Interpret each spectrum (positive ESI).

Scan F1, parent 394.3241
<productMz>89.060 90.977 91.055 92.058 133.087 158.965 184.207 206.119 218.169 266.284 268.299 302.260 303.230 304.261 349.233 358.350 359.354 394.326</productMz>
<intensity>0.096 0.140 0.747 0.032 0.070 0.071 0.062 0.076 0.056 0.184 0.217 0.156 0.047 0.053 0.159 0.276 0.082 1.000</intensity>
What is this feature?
Small ions: 91.055 C7H7+, 89.060 C4H9O2+. Often a marker: 91.055 (benzyl or tropylium); isomers are possible. RT 449 s.

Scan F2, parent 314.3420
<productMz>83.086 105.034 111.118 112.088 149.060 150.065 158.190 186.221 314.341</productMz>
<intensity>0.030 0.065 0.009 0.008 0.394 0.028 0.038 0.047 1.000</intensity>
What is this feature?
Small ions: 158.190 C10H24N+, 83.086 C6H11+. RT 454 s.

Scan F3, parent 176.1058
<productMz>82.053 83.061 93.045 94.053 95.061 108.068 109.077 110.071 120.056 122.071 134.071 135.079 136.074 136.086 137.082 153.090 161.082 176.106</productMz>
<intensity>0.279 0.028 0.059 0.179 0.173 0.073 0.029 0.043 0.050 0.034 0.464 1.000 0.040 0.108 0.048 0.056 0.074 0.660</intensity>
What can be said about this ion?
Tentative composition C11H14NO+. This scan alone may not settle the call. RT 433 s.

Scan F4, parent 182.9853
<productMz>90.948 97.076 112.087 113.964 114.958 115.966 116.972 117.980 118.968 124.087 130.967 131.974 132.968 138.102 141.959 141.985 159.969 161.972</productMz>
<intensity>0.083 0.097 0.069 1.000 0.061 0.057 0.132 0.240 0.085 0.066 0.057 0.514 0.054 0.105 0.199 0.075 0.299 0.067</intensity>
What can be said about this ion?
Reads as inorganic or metal-containing ion. Estimated probability 0.80. RT 443 s.

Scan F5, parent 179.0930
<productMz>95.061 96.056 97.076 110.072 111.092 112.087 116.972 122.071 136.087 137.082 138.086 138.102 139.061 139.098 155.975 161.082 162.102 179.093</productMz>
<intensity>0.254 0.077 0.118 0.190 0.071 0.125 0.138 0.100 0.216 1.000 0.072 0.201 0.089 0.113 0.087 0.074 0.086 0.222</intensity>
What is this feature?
Ion C8H11N4O+, likely [M+H]+ of C8H10N4O; structure open. Estimated probability 0.83. RT 443 s.
Peaks:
m/z 95.061 C5H7N2+ (C3H4N2O lost)
m/z 96.056 C4H6N3+ (C4H5NO lost)
m/z 97.076 C5H9N2+ (C3H2N2O lost)
m/z 110.072 C5H8N3+ (C3H3NO lost)
m/z 111.092 C6H11N2+ (C2N2O lost)
m/z 112.087 C5H10N3+ (C3HNO lost)
m/z 122.071 C6H8N3+ (C2H3NO lost)
m/z 136.087 C7H10N3+ (HNCO lost)
m/z 137.082 C6H9N4+ (C2H2O lost)
m/z 139.061 C5H7N4O+ (C3H4 lost)
m/z 161.082 C8H9N4+ (H2O lost)
m/z 179.093 C8H11N4O+ (precursor)

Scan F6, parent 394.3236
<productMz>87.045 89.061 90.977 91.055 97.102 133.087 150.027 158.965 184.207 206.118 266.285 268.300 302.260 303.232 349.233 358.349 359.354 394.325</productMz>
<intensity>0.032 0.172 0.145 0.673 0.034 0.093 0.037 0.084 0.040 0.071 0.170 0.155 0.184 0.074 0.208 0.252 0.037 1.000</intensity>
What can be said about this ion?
Small ions: 91.055 C7H7+, 89.061 C4H9O2+. Often a marker: 91.055 (benzyl or tropylium), 89.061 (polyethylene glycol unit); isomers are possible. RT 444 s.

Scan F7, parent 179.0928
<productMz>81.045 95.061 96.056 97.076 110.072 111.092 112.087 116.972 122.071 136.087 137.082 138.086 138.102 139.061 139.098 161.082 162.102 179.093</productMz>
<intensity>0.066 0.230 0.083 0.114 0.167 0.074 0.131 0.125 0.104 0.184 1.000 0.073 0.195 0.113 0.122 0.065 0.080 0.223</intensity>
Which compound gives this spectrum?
Ion C8H11N4O+, likely [M+H]+ of C8H10N4O; structure open. Estimated probability 0.83. RT 438 s.
Peaks:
m/z 81.045 C4H5N2+ (C4H6N2O lost)
m/z 95.061 C5H7N2+ (C3H4N2O lost)
m/z 96.056 C4H6N3+ (C4H5NO lost)
m/z 97.076 C5H9N2+ (C3H2N2O lost)
m/z 110.072 C5H8N3+ (C3H3NO lost)
m/z 111.092 C6H11N2+ (C2N2O lost)
m/z 112.087 C5H10N3+ (C3HNO lost)
m/z 122.071 C6H8N3+ (C2H3NO lost)
m/z 136.087 C7H10N3+ (HNCO lost)
m/z 137.082 C6H9N4+ (C2H2O lost)
m/z 139.061 C5H7N4O+ (C3H4 lost)
m/z 161.082 C8H9N4+ (H2O lost)
m/z 179.093 C8H11N4O+ (precursor)

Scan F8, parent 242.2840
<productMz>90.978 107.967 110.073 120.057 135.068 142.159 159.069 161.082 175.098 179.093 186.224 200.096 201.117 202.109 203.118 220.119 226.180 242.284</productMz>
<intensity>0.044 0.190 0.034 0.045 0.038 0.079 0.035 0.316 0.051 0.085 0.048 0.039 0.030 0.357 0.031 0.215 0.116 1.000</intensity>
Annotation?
Tentative composition C16H36N+. Much of the strong signal is not assigned to this ion. RT 462 s.

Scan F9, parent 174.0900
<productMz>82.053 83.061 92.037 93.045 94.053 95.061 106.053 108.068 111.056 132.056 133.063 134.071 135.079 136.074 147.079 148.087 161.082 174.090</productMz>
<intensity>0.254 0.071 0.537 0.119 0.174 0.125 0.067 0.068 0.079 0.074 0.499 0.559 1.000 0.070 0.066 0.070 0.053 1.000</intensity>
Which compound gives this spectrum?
Small ions: 95.061 C5H7N2+. RT 456 s.

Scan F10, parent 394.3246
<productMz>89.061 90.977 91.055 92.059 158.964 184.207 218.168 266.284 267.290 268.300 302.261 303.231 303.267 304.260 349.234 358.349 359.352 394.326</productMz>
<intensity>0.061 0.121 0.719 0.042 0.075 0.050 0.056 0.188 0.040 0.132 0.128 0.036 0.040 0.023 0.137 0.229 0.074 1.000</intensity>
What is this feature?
Losses from the precursor: HCl to 358.349. Small ions: 91.055 C7H7+, 89.061 C4H9O2+. Often a marker: 91.055 (benzyl or tropylium); isomers are possible. RT 457 s.

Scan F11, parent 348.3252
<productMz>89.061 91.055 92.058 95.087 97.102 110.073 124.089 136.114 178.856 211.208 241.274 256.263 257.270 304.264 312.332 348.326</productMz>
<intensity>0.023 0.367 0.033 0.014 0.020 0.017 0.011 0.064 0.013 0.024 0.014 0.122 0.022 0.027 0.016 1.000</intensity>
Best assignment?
Ion C23H42NO+, likely [M]+ of C23H42NO; structure open. Estimated probability 0.86. RT 454 s.
Chance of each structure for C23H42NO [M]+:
0.16 CCCCCCCCCCCCC(O)C[N+](C)(C)Cc1ccccc1 (in silico)
0.84 not listed
Peaks:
m/z 91.055 C7H7+
m/z 97.102 C7H13+
m/z 256.263 C16H34NO+ (C7H8 lost)
m/z 304.264 C20H34NO+ (C3H8 lost)
m/z 348.326 C23H42NO+ (precursor)

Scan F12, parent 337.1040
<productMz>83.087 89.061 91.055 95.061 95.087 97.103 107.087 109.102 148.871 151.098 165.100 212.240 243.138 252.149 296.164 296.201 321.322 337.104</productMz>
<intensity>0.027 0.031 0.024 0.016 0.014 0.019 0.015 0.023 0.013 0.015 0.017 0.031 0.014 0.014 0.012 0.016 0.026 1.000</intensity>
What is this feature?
Tentative composition C18H18NaO5+. This scan alone may not settle the call. RT 443 s.

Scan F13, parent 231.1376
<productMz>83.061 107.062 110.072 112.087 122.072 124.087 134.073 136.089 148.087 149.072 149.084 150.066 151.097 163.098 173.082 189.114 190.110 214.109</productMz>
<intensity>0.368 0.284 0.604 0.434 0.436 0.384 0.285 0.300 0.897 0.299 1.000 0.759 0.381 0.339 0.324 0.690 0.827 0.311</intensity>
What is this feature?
Small ions: 124.087 C6H10N3+, 83.061 C4H7N2+. RT 457 s.

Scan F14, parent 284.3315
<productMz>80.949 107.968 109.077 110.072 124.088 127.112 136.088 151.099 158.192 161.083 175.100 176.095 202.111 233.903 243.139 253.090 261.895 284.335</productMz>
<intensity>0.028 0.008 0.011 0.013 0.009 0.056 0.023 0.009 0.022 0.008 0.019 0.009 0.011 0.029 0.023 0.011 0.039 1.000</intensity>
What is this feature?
No annotation. RT 443 s.

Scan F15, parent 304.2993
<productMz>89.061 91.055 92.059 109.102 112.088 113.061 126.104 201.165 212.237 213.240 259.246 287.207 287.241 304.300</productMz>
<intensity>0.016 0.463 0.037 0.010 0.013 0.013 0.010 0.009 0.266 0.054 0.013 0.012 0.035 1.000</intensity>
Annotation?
Ion C21H38N+, likely [M]+ of C21H38N; structure open. Class: Benzene and substituted derivatives. This scan alone may not settle the call. Estimated probability 0.84. RT 434 s.
Chance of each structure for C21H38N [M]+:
0.30 Benzododecinium, CCCCCCCCCCCC[N+](C)(C)Cc1ccccc1
0.05 benzyl-dodecan-2-yl-dimethylazanium, CCCCCCCCCCC(C)[N+](C)(C)Cc1ccccc1
0.65 not listed
Peaks:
m/z 91.055 C7H7+
m/z 212.237 C14H30N+ (C7H8 lost)
m/z 304.300 C21H38N+ (precursor)

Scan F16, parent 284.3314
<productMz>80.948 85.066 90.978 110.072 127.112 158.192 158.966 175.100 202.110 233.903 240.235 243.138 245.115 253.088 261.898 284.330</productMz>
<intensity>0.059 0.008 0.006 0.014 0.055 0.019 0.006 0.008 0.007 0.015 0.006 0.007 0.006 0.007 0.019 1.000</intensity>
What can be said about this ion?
Tentative composition C19H42N+. RT 456 s.

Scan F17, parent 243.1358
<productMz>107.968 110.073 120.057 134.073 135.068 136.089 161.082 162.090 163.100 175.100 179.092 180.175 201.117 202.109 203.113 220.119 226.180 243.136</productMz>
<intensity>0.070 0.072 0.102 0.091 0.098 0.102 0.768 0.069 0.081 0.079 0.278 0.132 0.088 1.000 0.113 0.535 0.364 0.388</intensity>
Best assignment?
Tentative composition C12H15N6+. This ion alone may not settle the call. Estimated probability 0.90. RT 438 s.
Peaks:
m/z 161.082 C8H9N4+ (C4H6N2 lost)
m/z 202.109 C10H12N5+ (C2H3N lost)
m/z 243.136 C12H15N6+ (precursor)

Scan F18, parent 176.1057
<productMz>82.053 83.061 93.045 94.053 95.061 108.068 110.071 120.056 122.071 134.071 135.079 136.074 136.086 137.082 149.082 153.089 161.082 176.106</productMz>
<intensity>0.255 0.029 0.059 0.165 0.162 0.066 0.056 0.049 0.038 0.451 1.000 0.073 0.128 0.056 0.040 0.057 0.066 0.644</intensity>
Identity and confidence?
Tentative composition C11H14NO+. This scan alone may not settle the call. RT 456 s.

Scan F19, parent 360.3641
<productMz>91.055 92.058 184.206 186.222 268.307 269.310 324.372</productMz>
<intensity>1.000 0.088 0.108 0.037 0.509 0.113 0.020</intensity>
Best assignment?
The ion is C25H46N+. Class: Benzene and substituted derivatives. This scan alone may not settle the call. Estimated probability 0.93. RT 433 s.
Peaks:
m/z 91.055 C7H7+
m/z 184.206 C12H26N+ (C13H20 lost)

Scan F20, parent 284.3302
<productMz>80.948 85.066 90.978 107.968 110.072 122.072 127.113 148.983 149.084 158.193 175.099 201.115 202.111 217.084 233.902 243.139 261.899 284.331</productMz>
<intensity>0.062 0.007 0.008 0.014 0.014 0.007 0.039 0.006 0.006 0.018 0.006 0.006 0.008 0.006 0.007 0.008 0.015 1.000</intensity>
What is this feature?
Tentative composition C19H42N+. RT 461 s.

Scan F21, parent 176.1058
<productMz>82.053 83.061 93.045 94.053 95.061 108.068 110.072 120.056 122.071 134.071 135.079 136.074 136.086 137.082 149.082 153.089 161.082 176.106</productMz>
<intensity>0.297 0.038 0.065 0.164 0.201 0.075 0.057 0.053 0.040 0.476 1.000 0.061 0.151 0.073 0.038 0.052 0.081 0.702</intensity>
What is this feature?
Tentative composition C11H14NO+. This scan alone may not settle the call. RT 445 s.

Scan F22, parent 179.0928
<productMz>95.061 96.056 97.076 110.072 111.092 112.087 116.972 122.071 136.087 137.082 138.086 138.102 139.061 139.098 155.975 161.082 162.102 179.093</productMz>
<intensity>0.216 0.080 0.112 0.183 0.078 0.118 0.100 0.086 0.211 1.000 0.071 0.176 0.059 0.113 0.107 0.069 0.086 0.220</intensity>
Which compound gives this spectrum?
Ion C8H11N4O+, likely [M+H]+ of C8H10N4O; structure open. Estimated probability 0.83. RT 461 s.
Peaks:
m/z 95.061 C5H7N2+ (C3H4N2O lost)
m/z 96.056 C4H6N3+ (C4H5NO lost)
m/z 97.076 C5H9N2+ (C3H2N2O lost)
m/z 110.072 C5H8N3+ (C3H3NO lost)
m/z 111.092 C6H11N2+ (C2N2O lost)
m/z 112.087 C5H10N3+ (C3HNO lost)
m/z 122.071 C6H8N3+ (C2H3NO lost)
m/z 136.087 C7H10N3+ (HNCO lost)
m/z 137.082 C6H9N4+ (C2H2O lost)
m/z 139.061 C5H7N4O+ (C3H4 lost)
m/z 161.082 C8H9N4+ (H2O lost)
m/z 179.093 C8H11N4O+ (precursor)

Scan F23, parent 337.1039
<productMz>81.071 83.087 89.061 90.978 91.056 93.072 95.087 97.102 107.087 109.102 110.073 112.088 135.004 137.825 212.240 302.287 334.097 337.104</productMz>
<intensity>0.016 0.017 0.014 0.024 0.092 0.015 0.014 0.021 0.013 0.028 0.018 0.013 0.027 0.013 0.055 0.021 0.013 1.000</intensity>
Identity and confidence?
Tentative composition C18H18NaO5+. RT 459 s.

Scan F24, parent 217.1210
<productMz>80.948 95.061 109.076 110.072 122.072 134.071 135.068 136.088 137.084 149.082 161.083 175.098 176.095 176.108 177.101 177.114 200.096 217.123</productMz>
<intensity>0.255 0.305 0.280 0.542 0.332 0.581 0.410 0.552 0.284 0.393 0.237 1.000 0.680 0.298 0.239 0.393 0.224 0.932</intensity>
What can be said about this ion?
Losses from the precursor: NH3 to 200.096. Small ions: 109.076 C6H9N2+, 95.061 C5H7N2+. RT 444 s.

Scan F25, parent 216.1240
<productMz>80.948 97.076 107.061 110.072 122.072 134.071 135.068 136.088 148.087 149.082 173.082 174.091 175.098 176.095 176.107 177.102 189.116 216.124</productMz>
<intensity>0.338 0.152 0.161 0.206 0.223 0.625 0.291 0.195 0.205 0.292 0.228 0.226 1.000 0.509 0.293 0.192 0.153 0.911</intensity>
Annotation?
The ion is C11H14N5+. This scan alone may not settle the call. Estimated probability 0.98. RT 446 s.
Peaks:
m/z 97.076 C5H9N2+ (C6H5N3 lost)
m/z 107.061 C6H7N2+ (C5H7N3 lost)
m/z 110.072 C5H8N3+ (C6H6N2 lost)
m/z 122.072 C6H8N3+ (C5H6N2 lost)
m/z 134.071 C7H8N3+ (C4H6N2 lost)
m/z 148.087 C8H10N3+ (C3H4N2 lost)
m/z 149.082 C7H9N4+ (C4H5N lost)
m/z 173.082 C9H9N4+ (C2H5N lost)
m/z 174.091 C9H10N4+•
m/z 175.098 C9H11N4+ (C2H3N lost)
m/z 216.124 C11H14N5+ (precursor)

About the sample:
Listed for the study as a whole: Homo sapiens, environmental samples
Acquired on: Orbitrap (Q-Exactive)
Preparation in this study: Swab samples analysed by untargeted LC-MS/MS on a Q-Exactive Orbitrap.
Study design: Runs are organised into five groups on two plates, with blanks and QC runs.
Material: swab
